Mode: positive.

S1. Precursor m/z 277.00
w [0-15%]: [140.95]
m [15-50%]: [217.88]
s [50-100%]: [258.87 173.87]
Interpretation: Reads as inorganic or metal-containing ion. A better scan would help confirm this. Elutes at 408 s.

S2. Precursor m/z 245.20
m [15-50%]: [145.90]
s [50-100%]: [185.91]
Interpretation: Reads as inorganic or metal-containing ion. A better scan would help confirm this. Elutes at 409 s.

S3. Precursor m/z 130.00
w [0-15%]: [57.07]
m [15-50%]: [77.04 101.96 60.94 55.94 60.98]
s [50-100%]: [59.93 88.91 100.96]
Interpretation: Reads as inorganic or metal-containing ion. A better scan would help confirm this. Elutes at 408 s.

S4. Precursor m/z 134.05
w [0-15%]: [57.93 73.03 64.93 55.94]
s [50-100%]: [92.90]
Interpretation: Reads as inorganic or metal-containing ion. A better scan would help confirm this. Elutes at 409 s.

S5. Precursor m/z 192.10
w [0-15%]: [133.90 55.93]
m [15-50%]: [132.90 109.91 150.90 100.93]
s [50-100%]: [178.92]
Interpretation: Reads as inorganic or metal-containing ion. A better scan would help confirm this. Elutes at 410 s.

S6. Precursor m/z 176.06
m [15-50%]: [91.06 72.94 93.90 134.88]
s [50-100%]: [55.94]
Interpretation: Reads as inorganic or metal-containing ion. A better scan would help confirm this. Elutes at 409 s.

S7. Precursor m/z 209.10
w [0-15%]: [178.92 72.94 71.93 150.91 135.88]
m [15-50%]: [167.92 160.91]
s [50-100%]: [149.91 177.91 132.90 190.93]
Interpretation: Reads as inorganic or metal-containing ion. A better scan would help confirm this. Elutes at 408 s.

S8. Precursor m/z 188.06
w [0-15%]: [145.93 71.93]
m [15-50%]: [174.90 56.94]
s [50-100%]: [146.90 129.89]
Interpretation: Reads as inorganic or metal-containing ion. A better scan would help confirm this. Elutes at 409 s.

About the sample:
Mass spectrometer: ABI Sciex 5600 TripleTOF
Study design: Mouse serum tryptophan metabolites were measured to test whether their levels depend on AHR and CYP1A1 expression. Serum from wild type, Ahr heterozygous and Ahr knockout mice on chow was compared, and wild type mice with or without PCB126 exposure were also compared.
Run type: standard
This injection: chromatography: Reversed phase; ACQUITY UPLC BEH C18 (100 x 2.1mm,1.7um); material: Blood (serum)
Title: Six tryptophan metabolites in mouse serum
